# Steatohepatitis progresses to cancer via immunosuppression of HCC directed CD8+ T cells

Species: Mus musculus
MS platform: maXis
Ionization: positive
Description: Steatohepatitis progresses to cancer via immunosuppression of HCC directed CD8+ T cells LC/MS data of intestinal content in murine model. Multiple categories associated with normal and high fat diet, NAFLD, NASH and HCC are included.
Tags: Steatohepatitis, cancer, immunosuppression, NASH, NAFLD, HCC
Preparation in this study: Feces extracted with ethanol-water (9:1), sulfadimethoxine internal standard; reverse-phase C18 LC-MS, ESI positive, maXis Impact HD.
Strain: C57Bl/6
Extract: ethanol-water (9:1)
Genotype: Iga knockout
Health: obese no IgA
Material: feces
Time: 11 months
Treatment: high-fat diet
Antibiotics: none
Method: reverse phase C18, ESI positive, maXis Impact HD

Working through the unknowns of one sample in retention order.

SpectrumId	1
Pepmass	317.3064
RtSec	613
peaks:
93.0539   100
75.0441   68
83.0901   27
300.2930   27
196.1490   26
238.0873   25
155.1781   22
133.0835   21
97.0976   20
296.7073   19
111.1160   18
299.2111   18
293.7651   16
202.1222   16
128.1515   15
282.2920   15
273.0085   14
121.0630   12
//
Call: Ion C19H41O3+, likely [M+H]+ of C19H40O3; structure open.

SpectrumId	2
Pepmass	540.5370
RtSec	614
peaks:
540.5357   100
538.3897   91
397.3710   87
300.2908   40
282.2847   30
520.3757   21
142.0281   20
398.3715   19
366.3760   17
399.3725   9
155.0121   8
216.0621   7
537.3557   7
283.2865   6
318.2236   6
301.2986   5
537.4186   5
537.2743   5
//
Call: Ion formula probably C34H70NO3+. This scan alone may not settle the call.

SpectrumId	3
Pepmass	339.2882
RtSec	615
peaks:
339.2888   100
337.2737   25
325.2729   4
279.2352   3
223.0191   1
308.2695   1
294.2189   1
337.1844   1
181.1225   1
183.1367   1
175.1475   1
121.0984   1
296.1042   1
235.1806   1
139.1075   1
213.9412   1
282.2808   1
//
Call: Ion formula probably C21H39O3+. This scan alone may not settle the call.

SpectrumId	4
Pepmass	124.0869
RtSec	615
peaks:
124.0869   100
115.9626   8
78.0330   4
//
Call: Ion formula probably C6H10N3+. This scan alone may not settle the call.

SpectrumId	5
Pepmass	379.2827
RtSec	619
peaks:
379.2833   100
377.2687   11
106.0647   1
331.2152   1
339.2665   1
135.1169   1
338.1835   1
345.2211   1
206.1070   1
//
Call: Ion formula probably C21H40NaO4+. This scan alone may not settle the call.

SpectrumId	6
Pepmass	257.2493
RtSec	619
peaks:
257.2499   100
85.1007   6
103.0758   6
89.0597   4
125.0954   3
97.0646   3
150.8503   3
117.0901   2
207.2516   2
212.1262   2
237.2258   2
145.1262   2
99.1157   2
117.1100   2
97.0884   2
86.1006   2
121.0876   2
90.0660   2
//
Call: Ion formula C16H33O2+; adduct and structure open.

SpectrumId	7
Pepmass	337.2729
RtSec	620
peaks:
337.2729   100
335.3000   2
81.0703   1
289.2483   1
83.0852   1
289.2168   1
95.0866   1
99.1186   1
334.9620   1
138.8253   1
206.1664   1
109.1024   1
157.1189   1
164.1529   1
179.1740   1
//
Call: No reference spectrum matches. Formula: undetermined. Low-mass fragments fit 109.1024 C8H13+, 95.0866 C7H11+, 83.0852 C6H11+, 81.0703 C6H9+.

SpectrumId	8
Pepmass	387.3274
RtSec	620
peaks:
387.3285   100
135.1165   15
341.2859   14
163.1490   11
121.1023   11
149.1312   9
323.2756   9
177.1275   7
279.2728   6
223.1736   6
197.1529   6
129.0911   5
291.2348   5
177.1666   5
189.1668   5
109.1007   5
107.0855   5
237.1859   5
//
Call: Ion formula probably C26H43O2+. Class: Steroids and steroid derivatives. (p = 0.88).
Candidates, with the chance of each: CCOC(=O)CCC(C)C1CCC2C3CCC4CC(O)CCC4(C)C3CCC12C as [M+H-H2O]+ (0.15); CCOC(=O)CCC(C)C1CCC2C3CC=C4CCCCC4(C)C3CCC12C as [M+H]+ (0.13); other (0.72)
Fragment ions: 107.0855: C8H11+; 109.1007: C8H13+; 121.1023: C9H13+; 129.0911: C7H13O2+; 135.1165: C10H15+; 149.1312: C11H17+; 163.1490: C12H19+; 177.1275: C12H17O+; 197.1529: C12H21O2+; 237.1859: C15H25O2+; 291.2348: C19H31O2+; 323.2756: C24H35+; 341.2859: C24H37O+; 387.3285: C26H43O2+ precursor

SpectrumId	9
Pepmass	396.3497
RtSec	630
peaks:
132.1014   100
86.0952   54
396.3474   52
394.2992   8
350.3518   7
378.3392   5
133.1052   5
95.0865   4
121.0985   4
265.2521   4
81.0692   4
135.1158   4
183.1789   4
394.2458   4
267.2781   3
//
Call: Likely the lipid FA 18:1 amide of leucine (C24H45NO3, [M+H]+). (p = 0.79).
Fragment ions: 86.0952: C5H12N+; 95.0865: C7H11+; 132.1014: C6H14NO2+; 378.3392: C24H44NO2+; 396.3474: C24H46NO3+ precursor

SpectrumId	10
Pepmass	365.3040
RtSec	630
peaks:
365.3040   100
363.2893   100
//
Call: Ion formula C21H42NaO3+; adduct and structure open. Another ion of the same compound would help confirm this.

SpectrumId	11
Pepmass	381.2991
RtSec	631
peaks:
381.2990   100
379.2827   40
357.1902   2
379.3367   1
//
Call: Ion formula probably C21H42NaO4+. This scan alone may not settle the call.

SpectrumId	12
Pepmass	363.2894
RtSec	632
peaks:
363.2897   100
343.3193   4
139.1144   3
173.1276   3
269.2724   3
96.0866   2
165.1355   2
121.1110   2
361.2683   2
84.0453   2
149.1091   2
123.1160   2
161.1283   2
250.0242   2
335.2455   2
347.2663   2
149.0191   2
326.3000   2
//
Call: Ion formula probably C21H40NaO3+. Another ion of the same compound would help confirm this.

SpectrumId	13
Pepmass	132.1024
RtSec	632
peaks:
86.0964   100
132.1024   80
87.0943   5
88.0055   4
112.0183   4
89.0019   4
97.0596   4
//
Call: Tentatively Leucine, CC(C)CC(N)C(=O)O or a related isomer (C6H13NO2, [M+H]+). (p = 0.62).
Candidates for C6H13NO2 [M+H]+, with the chance of each: Leucine, CC(C)CC(N)C(=O)O (0.62); Isoleucine, CCC(C)C(N)C(=O)O (0.06); other (0.32)
Fragment ions: 86.0964: C5H12N+; 132.1024: C6H14NO2+ precursor

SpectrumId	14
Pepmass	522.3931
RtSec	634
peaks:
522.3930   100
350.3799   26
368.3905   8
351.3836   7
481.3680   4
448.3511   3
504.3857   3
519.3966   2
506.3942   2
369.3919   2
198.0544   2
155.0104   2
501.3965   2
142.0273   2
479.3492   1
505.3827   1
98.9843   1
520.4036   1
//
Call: Tentatively the lipid LPE O-22:1 (C27H56NO6P, [M+H]+). (p = 0.83).
Fragment ions: 98.9843: H4O4P+; 155.0104: C3H8O5P+; 350.3799: C24H48N+; 368.3905: C24H50NO+; 448.3511: C24H51NO4P+; 479.3492: C25H52O6P+; 481.3680: C25H54O6P+; 504.3857: C27H55NO5P+; 522.3930: C27H57NO6P+ precursor

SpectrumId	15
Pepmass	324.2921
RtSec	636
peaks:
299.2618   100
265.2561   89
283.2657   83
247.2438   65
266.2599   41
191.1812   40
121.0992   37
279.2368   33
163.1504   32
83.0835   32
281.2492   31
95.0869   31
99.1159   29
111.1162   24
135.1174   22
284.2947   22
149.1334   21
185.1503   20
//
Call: Ion formula probably C20H38NO2+. This scan alone may not settle the call. Some main peaks are unassigned, so the spectrum may be mixed.

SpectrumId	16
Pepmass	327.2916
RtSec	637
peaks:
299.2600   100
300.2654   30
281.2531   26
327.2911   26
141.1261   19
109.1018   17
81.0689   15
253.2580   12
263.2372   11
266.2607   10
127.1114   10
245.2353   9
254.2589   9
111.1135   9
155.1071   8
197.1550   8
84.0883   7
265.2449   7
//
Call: Ion formula probably C20H39O3+. (p = 0.53).
Candidates for C20H38O3 [M+H]+, with the chance of each: 13-oxoicosanoic acid, CCCCCCCC(=O)CCCCCCCCCCCC(=O)O (0.10); other (0.90)
Fragment ions: 81.0689: C6H9+; 109.1018: C8H13+; 127.1114: C8H15O+; 141.1261: C9H17O+; 155.1071: C9H15O2+; 197.1550: C12H21O2+; 263.2372: C18H31O+; 299.2600: C18H35O3+; 327.2911: C20H39O3+ precursor

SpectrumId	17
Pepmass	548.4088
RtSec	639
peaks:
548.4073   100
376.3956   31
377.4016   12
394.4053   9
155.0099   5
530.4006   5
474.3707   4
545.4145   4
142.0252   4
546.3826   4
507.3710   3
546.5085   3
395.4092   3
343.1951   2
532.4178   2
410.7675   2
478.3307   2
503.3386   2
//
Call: Likely the lipid LPE O-24:2 (C29H58NO6P, [M+H]+). (p = 0.75).
Fragment ions: 142.0252: C2H9NO4P+; 155.0099: C3H8O5P+; 376.3956: C26H50N+; 394.4053: C26H52NO+; 474.3707: C26H53NO4P+; 478.3307: C24H49NO6P+; 530.4006: C29H57NO5P+; 548.4073: C29H59NO6P+ precursor

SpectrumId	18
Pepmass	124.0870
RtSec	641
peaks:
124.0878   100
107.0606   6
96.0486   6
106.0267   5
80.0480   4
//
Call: Ion C6H10N3+, likely [M+H]+ of C6H9N3; structure open.

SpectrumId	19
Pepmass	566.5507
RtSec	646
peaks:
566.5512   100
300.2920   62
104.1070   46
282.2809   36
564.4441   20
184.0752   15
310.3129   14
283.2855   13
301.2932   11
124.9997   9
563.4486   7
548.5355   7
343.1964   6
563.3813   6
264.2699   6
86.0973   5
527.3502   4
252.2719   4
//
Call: Ion formula probably C36H72NO3+. (p = 0.55).
Fragment ions: 86.0973: C5H12N+; 104.1070: C5H14NO+; 264.2699: C18H34N+; 282.2809: C18H36NO+; 300.2920: C18H38NO2+; 310.3129: C20H40NO+; 548.5355: C36H70NO2+; 566.5512: C36H72NO3+ precursor

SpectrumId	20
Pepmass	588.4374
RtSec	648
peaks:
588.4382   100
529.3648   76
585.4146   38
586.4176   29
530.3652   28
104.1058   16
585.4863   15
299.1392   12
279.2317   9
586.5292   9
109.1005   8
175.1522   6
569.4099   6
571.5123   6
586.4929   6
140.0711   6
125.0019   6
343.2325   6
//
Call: Tentatively the lipid LPC O-22:0 (C30H64NO6P, [M+Na]+). This scan alone may not settle the call. (p = 0.66).
Fragment ions: 104.1058: C5H14NO+; 109.1005: C8H13+; 140.0711: C7H10NO2+; 529.3648: C27H55NaO6P+; 588.4382: C30H64NNaO6P+ precursor

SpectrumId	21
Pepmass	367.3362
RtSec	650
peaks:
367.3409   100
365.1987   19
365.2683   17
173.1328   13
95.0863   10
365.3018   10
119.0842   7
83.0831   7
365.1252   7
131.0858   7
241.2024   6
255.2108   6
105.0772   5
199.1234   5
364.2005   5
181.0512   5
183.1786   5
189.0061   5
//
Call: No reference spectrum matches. Formula: undetermined. Low-mass fragments fit 173.1328 C13H17+, 131.0858 C10H11+, 95.0863 C7H11+.

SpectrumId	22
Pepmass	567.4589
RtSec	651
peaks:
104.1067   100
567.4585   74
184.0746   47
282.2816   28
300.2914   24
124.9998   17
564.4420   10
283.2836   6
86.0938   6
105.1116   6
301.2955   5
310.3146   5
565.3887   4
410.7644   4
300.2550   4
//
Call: Ion formula probably C30H65NO6P+. The selected precursor is its M+1 isotope peak. (p = 0.53)

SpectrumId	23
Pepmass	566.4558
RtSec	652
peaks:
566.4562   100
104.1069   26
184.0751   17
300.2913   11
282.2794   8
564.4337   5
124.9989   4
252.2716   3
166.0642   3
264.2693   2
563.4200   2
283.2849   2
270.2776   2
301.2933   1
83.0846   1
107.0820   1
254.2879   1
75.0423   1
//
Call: Likely the lipid PC O-22:0 (C30H64NO6P, [M+H]+). (p = 0.76).
Fragment ions: 83.0846: C6H11+; 104.1069: C5H14NO+; 124.9989: C2H6O4P+; 264.2693: C18H34N+; 270.2776: C17H36NO+; 282.2794: C18H36NO+; 300.2913: C18H38NO2+; 566.4562: C30H65NO6P+ precursor

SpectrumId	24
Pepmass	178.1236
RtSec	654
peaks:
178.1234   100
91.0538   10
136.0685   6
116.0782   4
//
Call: Ion formula probably C11H16NO+. (p = 0.88).
Fragment ions: 91.0538: C7H7+; 178.1234: C11H16NO+ precursor

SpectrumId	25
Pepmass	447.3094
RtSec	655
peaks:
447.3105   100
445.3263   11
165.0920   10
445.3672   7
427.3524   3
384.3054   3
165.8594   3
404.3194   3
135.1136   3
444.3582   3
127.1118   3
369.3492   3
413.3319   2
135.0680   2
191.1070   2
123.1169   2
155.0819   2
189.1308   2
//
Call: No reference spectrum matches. Formula: undetermined.
